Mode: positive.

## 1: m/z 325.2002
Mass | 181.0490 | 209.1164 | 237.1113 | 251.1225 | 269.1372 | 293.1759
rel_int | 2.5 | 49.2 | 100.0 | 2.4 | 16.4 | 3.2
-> Likely formula C18H28O5 ([M+H]+, ion C18H29O5+). (p = 0.82). Observed at 9.2 min.
Fragment ions: 209.1164: C12H17O3+ | 237.1113: C13H17O4+ | 269.1372: C14H21O5+

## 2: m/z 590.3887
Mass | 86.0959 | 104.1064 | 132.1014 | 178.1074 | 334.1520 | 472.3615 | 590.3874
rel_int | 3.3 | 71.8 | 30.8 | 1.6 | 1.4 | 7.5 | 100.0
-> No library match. Candidate ion formulas, none certain: C30H56NO10+ 0.79. Small ions: 132.1014 C6H14NO2+, 104.1064 C5H14NO+. Possible markers: 104.1064 (choline). Observed at 9.3 min.

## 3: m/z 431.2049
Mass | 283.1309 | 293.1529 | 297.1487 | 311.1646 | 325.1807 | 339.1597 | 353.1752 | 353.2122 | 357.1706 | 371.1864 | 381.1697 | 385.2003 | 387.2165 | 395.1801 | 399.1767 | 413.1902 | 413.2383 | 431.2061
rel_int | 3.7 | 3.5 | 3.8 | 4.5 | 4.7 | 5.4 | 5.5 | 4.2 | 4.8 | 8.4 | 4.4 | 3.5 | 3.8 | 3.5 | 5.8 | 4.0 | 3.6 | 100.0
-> Best ion formula, uncertain: C24H31O7+. This scan alone may not settle the call. Observed at 8.7 min.

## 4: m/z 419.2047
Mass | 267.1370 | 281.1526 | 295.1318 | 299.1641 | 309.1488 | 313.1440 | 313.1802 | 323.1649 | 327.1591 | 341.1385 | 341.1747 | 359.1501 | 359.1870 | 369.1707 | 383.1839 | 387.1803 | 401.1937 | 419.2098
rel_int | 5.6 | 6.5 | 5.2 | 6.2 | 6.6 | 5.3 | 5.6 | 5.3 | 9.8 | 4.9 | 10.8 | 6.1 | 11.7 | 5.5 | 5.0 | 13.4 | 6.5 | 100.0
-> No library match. No confident formula. Mass differences fit H2O to 401.1937, 2 H2O to 383.1839. Observed at 8.6 min.

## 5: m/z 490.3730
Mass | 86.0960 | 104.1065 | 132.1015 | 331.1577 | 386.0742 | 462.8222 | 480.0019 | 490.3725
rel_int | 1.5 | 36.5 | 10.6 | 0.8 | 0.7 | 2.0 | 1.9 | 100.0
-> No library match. Candidate ion formulas, none certain: C26H52NO7+ 0.38. Small ions: 132.1015 C6H14NO2+, 104.1065 C5H14NO+. Possible markers: 104.1065 (choline). Observed at 9.3 min.

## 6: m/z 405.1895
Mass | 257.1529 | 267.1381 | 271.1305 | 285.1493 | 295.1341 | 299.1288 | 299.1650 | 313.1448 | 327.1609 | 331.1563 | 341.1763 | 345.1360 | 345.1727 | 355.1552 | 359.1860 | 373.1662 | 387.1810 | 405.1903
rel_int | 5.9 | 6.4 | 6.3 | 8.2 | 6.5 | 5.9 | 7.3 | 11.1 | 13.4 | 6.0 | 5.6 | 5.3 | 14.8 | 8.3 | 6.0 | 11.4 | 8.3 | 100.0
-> The ion is C22H29O7+. This scan alone may not settle the call. Observed at 8.3 min.

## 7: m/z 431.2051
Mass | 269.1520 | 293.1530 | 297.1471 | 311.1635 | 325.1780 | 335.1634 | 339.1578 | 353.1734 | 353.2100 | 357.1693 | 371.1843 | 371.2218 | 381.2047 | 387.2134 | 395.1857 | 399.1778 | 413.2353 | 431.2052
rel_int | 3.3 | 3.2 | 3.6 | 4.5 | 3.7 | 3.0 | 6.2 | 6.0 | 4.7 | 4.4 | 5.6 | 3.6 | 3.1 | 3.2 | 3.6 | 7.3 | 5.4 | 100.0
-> Best ion formula, uncertain: C24H31O7+. This scan alone may not settle the call. (p = 0.88). Observed at 8.8 min.
Fragment ions: 269.1520: C18H21O2+ | 293.1530: C20H21O2+ | 297.1471: C19H21O3+ | 311.1635: C20H23O3+ | 325.1780: C21H25O3+ | 335.1634: C22H23O3+ | 339.1578: C21H23O4+ | 353.1734: C22H25O4+ | 353.2100: C23H29O3+ | 357.1693: C21H25O5+ | 371.1843: C22H27O5+ | 399.1778: C23H27O6+ | 431.2052: C24H31O7+ (precursor)
Chance of each structure for C24H30O7 [M+H]+: COC(=O)C1CC23OC2C(=O)CCC3(C)C23OC2CC2(C)C(CCC24CCC(=O)O4)C13 (0.16) | COC(=O)C1CC2=CC(=O)CCC2(C)C23OC2CC2(C)C(CCC24CC(O)C(=O)O4)C13 (0.14) | COC(=O)C1CC2=COC(=O)CCC2(C)C23OC2CC2(C)C(CCC24CCC(=O)O4)C13 (0.03) | COC(=O)C1C(O)C2=CC(=O)CCC2(C)C23OC2CC2(C)C(CCC24CCC(=O)O4)C13 (0.03) | other (0.64)

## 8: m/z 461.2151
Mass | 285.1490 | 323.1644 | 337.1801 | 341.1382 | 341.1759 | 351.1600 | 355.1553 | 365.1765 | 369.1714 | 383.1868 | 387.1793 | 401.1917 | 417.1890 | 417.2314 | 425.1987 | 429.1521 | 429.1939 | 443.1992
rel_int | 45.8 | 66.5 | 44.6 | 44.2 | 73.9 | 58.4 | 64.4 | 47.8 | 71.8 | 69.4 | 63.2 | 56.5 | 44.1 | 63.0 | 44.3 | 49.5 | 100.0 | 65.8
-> The ion is C25H33O8+. This scan alone may not settle the call. Observed at 8.2 min.

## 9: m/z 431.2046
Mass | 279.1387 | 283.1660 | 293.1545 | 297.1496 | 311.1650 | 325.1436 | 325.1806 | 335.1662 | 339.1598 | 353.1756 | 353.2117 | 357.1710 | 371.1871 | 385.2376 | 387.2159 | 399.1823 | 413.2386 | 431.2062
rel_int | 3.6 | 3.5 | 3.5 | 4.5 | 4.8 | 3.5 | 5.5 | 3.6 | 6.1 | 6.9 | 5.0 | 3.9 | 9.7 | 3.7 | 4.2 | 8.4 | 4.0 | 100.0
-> Best ion formula, uncertain: C24H31O7+. This scan alone may not settle the call. Observed at 8.6 min.

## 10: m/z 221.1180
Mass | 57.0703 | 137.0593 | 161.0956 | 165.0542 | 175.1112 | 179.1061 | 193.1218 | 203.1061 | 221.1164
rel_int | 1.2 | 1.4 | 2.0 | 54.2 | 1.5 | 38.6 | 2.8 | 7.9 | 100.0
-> Likely formula C13H16O3 ([M+H]+, ion C13H17O3+). (p = 0.80). Observed at 9.5 min.
Fragment ions: 165.0542: C9H9O3+ | 179.1061: C11H15O2+ | 193.1218: C12H17O2+ | 203.1061: C13H15O2+ | 221.1164: C13H17O3+ (precursor)

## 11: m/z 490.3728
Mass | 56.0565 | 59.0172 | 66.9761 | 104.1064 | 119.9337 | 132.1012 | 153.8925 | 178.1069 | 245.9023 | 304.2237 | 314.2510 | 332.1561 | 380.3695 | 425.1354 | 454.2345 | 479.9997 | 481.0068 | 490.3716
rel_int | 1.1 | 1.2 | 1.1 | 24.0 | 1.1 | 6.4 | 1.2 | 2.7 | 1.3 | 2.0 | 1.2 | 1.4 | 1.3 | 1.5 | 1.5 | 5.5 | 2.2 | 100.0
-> [M+H]+ of C26H51NO7; probably LDGCC 16:0, CCCCCCCCCCCCCCCC(=O)OCC(O)COC(OCC[N+](C)(C)C)C(=O)[O-] or a near isomer. This scan alone may not settle the call. (p = 0.77). Observed at 9.1 min.
Fragment ions: 104.1064: C5H14NO+ | 132.1012: C6H14NO2+ | 178.1069: C7H16NO4+ | 490.3716: C26H52NO7+ (precursor)
Chance of each structure for C26H51NO7 [M+H]+: LDGCC 16:0, CCCCCCCCCCCCCCCC(=O)OCC(O)COC(OCC[N+](C)(C)C)C(=O)[O-] (0.77) | other (0.23)

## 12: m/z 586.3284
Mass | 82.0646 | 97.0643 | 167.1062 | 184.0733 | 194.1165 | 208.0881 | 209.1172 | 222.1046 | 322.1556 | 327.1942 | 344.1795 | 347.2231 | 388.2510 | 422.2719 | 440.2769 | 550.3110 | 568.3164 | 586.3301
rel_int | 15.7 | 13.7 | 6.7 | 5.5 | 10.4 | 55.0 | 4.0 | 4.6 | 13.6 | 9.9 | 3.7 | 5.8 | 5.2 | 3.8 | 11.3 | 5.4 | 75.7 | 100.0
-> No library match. Candidate ion formulas, none certain: C25H53N3O8PS+ 0.35. Mass differences fit H2O to 568.3164. Small ions: 167.1062 C10H15O2+, 97.0643 C6H9O+, 82.0646 C5H8N+. Observed at 9.5 min.

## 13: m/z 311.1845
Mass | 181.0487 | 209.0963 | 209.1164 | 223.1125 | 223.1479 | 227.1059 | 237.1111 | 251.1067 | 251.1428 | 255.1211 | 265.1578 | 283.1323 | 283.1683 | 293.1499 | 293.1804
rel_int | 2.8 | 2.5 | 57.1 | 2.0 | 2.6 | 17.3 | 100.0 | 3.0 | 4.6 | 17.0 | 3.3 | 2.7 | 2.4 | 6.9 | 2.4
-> Likely formula C17H26O5 ([M+H]+, ion C17H27O5+). (p = 0.79). Observed at 8.2 min.
Fragment ions: 209.1164: C12H17O3+ | 227.1059: C15H15O2+ | 237.1111: C13H17O4+ | 255.1211: C13H19O5+

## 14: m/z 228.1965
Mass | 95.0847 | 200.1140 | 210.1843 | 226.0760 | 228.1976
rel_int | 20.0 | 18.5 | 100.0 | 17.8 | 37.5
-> Best ion formula, uncertain: C13H26NO2+. This scan alone may not settle the call. (p = 0.66). Observed at 8.3 min.
Fragment ions: 95.0847: C7H11+ | 210.1843: C13H24NO+ | 228.1976: C13H26NO2+ (precursor)
Chance of each structure for C13H25NO2 [M+H]+: 13-aminotridec-8-enoic acid, NCCCCC=CCCCCCCC(=O)O (0.28) | other (0.72)

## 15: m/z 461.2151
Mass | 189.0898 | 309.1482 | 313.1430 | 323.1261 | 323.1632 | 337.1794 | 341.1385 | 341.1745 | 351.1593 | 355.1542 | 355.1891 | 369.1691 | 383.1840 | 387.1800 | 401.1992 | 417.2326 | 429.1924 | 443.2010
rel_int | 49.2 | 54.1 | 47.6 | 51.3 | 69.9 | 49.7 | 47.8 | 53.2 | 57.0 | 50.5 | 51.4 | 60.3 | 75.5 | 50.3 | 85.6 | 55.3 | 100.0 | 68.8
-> Best ion formula, uncertain: C25H33O8+. (p = 0.78). Observed at 8.3 min.
Fragment ions: 189.0898: C12H13O2+ | 309.1482: C20H21O3+ | 313.1430: C19H21O4+ | 323.1632: C21H23O3+ | 337.1794: C22H25O3+ | 341.1745: C21H25O4+ | 355.1891: C22H27O4+ | 369.1691: C22H25O5+ | 383.1840: C23H27O5+ | 387.1800: C22H27O6+

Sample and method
Source given for the study: environmental samples
Mass spectrometer: Q Exactive
Sample: material: deep seawater dissolved organic matter; setting: California Current Ecosystem, deep water (>500 m)
Project: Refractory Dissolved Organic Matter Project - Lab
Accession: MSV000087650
